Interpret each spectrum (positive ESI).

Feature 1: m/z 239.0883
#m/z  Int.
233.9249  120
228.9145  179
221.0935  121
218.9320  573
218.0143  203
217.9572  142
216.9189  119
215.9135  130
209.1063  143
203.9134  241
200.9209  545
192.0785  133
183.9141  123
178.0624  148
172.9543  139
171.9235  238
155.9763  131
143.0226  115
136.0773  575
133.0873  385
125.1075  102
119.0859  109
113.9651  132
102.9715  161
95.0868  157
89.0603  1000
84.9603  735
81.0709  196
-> Low-mass fragments fit 89.0603 C4H9O2+. No confident formula. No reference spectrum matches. Observed at 27 s.

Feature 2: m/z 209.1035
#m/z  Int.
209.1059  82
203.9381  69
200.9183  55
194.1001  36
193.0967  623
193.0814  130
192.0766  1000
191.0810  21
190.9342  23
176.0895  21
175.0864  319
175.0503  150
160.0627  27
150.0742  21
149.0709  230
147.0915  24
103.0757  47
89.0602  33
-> Ion C9H13N4O2+, likely [M+H]+ of C9H12N4O2; structure open. Observed at 29 s.
Peak assignments: 209.1059 C9H13N4O2+ precursor | 192.0766 C9H10N3O2+ (loss of NH3) | 149.0709 C8H9N2O+ (loss of CH4N2O) | 103.0757 C5H11O2+
Chance of each structure for C9H12N4O2 [M+H]+: [3-(carbamoylamino)-4-methylphenyl]urea, Cc1ccc(NC(N)=O)cc1NC(N)=O (0.41) | [3-(carbamoylamino)-2-methylphenyl]urea, Cc1c(NC(N)=O)cccc1NC(N)=O (0.03) | not listed (0.56)

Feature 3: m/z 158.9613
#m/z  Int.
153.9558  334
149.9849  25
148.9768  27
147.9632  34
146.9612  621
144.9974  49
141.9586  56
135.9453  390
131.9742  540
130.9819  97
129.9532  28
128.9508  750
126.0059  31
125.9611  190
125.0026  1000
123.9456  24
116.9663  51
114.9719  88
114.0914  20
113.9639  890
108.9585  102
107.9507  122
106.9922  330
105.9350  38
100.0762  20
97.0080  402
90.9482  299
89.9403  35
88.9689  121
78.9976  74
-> Likely inorganic or metal-containing ion. Observed at 30 s.

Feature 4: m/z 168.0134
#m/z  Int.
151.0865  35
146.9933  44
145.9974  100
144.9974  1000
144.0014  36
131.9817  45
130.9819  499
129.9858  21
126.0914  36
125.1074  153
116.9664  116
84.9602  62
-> Likely inorganic or metal-containing ion. A better scan would help confirm this. Observed at 30 s.

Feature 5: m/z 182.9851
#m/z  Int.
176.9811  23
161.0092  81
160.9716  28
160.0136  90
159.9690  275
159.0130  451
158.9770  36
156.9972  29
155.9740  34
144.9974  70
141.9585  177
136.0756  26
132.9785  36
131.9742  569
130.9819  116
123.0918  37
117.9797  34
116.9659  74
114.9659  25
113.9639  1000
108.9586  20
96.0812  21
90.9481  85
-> Likely inorganic or metal-containing ion. Observed at 30 s.

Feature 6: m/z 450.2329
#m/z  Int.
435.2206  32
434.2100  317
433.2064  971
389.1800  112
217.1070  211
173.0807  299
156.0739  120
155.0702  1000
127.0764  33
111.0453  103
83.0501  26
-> Likely 1,4,7,14,17,20-hexaoxacyclohexacosane-8,13,21,26-tetrone, O=C1CCCCC(=O)OCCOCCOC(=O)CCCCC(=O)OCCOCCO1 (C20H32O10, [M+NH4]+). Observed at 31 s.
Peak assignments: 433.2064 C20H33O10+ (loss of NH3) | 389.1800 C18H29O9+ (loss of C2H7NO) | 217.1070 C10H17O5+ | 173.0807 C8H13O4+
Chance of each structure for C20H32O10 [M+NH4]+: 1,4,7,14,17,20-hexaoxacyclohexacosane-8,13,21,26-tetrone, O=C1CCCCC(=O)OCCOCCOC(=O)CCCCC(=O)OCCOCCO1 (0.73) | not listed (0.27)

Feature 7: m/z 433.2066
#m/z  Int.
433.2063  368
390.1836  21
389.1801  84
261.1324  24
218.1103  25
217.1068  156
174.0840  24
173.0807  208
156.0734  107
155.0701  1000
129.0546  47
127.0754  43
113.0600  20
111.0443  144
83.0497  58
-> Tentatively 1,4,7,14,17,20-hexaoxacyclohexacosane-8,13,21,26-tetrone, O=C1CCCCC(=O)OCCOCCOC(=O)CCCCC(=O)OCCOCCO1 (C20H32O10, [M+H]+). Class: Carboxylic acids and derivatives. Observed at 31 s.
Peak assignments: 433.2063 C20H33O10+ precursor | 389.1801 C18H29O9+ (loss of C2H4O) | 217.1068 C10H17O5+ | 173.0807 C8H13O4+ | 129.0546 C6H9O3+ | 127.0754 C7H11O2+ | 111.0443 C6H7O2+ | 83.0497 C5H7O+
Chance of each structure for C20H32O10 [M+H]+: 1,4,7,14,17,20-hexaoxacyclohexacosane-8,13,21,26-tetrone, O=C1CCCCC(=O)OCCOCCOC(=O)CCCCC(=O)OCCOCCO1 (0.67) | not listed (0.33)

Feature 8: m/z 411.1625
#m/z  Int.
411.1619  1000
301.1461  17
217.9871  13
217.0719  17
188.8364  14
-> Best ion formula, uncertain: C18H28NaO9+. Another ion of the same compound would help confirm this. Observed at 31 s.

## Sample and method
Sample origin: Homo sapiens
Instrument: Q Exactive
Study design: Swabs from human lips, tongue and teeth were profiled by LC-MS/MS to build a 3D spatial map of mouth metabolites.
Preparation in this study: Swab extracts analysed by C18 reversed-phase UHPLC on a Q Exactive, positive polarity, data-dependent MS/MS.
Material: mouth swab
Method: C18 RP-UHPLC, Q Exactive, positive mode
Study: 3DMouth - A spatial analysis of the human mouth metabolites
